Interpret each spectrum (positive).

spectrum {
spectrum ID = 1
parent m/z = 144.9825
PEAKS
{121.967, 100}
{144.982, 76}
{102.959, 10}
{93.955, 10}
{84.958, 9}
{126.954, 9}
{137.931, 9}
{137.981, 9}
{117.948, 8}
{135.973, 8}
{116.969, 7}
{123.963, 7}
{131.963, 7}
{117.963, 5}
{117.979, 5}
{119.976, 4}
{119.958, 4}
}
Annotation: Reads as inorganic or metal-containing ion. This scan alone may not settle the call. Retention time: 11.4 min.

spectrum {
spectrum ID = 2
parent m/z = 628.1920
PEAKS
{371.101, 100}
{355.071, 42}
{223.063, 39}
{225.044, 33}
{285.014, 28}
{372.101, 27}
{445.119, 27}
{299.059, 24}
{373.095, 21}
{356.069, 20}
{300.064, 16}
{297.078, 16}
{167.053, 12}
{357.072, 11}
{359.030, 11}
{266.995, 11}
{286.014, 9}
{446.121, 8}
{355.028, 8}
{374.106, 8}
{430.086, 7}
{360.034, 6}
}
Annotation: Reads as siloxane background ion. Retention time: 11.1 min.

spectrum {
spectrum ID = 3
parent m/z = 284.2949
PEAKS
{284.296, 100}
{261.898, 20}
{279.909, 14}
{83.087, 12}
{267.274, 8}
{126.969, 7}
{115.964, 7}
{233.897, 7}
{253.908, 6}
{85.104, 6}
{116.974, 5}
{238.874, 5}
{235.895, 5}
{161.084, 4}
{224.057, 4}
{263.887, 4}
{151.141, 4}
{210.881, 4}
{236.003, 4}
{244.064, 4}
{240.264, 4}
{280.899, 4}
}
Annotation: Tentative composition C18H38NO+. Retention time: 11.4 min.

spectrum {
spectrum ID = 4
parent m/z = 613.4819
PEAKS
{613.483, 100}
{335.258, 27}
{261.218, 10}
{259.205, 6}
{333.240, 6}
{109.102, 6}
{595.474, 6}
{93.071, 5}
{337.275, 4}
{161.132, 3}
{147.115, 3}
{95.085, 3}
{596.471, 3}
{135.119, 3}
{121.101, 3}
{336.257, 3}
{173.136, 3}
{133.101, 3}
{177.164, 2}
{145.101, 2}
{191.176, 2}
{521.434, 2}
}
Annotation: C39H65O5+; most likely C39H64O5 as [M+H]+. No structure assigned. Likely class: Glycerolipids. Retention time: 11.2 min.
Peaks: m/z 613.483 C39H65O5+ precursor; m/z 595.474 C39H63O4+ loss of H2O; m/z 521.434 C36H57O2+ loss of C3H8O3; m/z 337.275 C21H37O3+; m/z 335.258 C21H35O3+; m/z 333.240 C21H33O3+; m/z 259.205 C18H27O+; m/z 177.164 C13H21+; m/z 161.132 C12H17+; m/z 147.115 C11H15+; m/z 145.101 C11H13+; m/z 133.101 C10H13+; m/z 121.101 C9H13+; m/z 109.102 C8H13+; m/z 95.085 C7H11+; m/z 93.071 C7H9+

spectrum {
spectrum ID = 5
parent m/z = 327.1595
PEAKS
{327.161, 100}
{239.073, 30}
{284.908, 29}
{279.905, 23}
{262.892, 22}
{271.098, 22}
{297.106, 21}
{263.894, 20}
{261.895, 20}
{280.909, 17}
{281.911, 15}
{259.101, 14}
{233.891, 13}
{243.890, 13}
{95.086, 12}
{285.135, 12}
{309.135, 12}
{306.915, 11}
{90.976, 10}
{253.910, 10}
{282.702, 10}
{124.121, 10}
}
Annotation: Tentative composition C20H23O4+. Much of the strong signal is not assigned to this ion. Retention time: 11.4 min.

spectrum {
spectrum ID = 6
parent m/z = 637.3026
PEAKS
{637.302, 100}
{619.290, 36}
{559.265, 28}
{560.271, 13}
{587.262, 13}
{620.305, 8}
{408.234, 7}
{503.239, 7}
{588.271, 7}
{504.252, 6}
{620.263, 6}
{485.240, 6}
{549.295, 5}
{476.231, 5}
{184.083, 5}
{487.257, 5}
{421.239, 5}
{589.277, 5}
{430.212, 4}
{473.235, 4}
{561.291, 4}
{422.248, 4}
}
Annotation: Tentative composition C37H41N4O6+. Likely class: Tetrapyrroles and derivatives. Retention time: 10.9 min.
Peaks: m/z 637.302 C37H41N4O6+ precursor; m/z 619.290 C37H39N4O5+ loss of H2O; m/z 589.277 C36H37N4O4+ loss of CH4O2; m/z 587.262 C36H35N4O4+ loss of CH6O2; m/z 503.239 C31H35O6+; m/z 476.231 C31H30N3O2+; m/z 430.212 C26H28N3O3+; m/z 422.248 C30H32NO+; m/z 184.083 C5H14NO6+

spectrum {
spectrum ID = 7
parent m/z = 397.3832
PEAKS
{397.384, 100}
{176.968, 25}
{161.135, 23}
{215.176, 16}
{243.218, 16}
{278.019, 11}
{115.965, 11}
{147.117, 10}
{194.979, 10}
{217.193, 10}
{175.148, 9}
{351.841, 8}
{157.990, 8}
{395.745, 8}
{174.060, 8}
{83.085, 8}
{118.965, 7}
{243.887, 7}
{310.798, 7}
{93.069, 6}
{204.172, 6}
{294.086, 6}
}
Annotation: Tentative composition C29H49+. This scan alone may not settle the call. Retention time: 11.2 min.

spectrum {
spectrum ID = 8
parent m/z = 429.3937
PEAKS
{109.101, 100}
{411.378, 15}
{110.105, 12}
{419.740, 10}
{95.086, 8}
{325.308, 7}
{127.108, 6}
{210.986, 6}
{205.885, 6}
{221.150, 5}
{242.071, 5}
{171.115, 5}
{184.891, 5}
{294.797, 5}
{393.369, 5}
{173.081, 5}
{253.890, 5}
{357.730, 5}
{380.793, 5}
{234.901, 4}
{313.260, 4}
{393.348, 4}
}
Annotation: Tentative composition C26H53O4+. Retention time: 11.4 min.
Peaks: m/z 393.369 C26H49O2+ loss of 2 H2O; m/z 325.308 C21H41O2+; m/z 109.101 C8H13+; m/z 95.086 C7H11+

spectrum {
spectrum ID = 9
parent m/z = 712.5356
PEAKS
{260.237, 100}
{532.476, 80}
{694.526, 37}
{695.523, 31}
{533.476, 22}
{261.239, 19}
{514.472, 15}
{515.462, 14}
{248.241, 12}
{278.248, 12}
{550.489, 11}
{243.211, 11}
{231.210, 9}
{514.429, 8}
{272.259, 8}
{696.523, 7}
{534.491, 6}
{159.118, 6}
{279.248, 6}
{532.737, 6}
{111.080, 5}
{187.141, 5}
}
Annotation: Tentatively the lipid HexCer 34:3;O3 (C40H73NO9, [M+H]+). Retention time: 11.1 min.
Peaks: m/z 694.526 C40H72NO8+ loss of H2O; m/z 534.491 C34H64NO3+; m/z 532.476 C34H62NO3+; m/z 278.248 C18H32NO+; m/z 272.259 C16H34NO2+; m/z 260.237 C18H30N+; m/z 243.211 C18H27+; m/z 231.210 C17H27+; m/z 111.080 C7H11O+

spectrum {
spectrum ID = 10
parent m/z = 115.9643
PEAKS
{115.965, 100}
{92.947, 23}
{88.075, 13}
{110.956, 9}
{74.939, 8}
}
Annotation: Reads as inorganic or metal-containing ion. This scan alone may not settle the call. Retention time: 11.1 min.

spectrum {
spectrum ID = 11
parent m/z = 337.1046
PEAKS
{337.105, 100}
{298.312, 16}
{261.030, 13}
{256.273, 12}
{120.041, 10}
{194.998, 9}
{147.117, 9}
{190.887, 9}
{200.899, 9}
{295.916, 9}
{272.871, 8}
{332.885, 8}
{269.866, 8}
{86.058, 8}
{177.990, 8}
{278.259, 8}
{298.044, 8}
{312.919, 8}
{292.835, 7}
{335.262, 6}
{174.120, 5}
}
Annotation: Tentative composition C18H18NaO5+. This scan alone may not settle the call. Retention time: 11.2 min.

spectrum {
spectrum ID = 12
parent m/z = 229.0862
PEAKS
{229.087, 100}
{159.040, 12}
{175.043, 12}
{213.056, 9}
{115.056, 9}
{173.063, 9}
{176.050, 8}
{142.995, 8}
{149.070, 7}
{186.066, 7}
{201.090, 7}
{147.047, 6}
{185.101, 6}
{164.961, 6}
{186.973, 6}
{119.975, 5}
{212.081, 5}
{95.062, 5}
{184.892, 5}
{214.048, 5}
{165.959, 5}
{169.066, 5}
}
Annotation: Tentative composition C14H13O3+. Retention time: 11.4 min.

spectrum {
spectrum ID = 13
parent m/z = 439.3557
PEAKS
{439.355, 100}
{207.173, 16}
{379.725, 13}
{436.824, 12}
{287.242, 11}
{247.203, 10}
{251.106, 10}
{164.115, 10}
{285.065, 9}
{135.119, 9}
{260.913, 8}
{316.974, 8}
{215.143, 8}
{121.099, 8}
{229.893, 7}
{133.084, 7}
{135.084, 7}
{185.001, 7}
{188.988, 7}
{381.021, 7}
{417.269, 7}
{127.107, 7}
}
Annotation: Tentative composition C30H47O2+. This scan alone may not settle the call. Retention time: 11.1 min.

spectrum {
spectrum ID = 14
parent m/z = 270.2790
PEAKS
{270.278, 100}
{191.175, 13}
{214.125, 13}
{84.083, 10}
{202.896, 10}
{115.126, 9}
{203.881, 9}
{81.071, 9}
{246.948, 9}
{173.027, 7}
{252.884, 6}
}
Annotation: Tentative composition C17H36NO+. This scan alone may not settle the call. Retention time: 11.0 min.

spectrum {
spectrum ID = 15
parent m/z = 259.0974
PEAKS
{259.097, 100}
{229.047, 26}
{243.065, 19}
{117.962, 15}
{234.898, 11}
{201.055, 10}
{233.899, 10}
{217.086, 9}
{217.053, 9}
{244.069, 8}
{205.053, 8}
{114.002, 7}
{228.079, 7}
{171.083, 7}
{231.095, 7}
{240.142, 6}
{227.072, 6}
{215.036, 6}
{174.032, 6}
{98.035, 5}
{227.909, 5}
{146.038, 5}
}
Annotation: Tentative composition C15H15O4+. Retention time: 11.2 min.

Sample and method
Organism: Citrus sinensis
Acquired on: maXis 4G
Preparation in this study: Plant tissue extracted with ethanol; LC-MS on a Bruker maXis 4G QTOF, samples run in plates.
Health: Sick
Material: Budwood
Hlb disease rating: 3.5
Strain: Hamlin
Genotype: rootstock: Swingle
Study: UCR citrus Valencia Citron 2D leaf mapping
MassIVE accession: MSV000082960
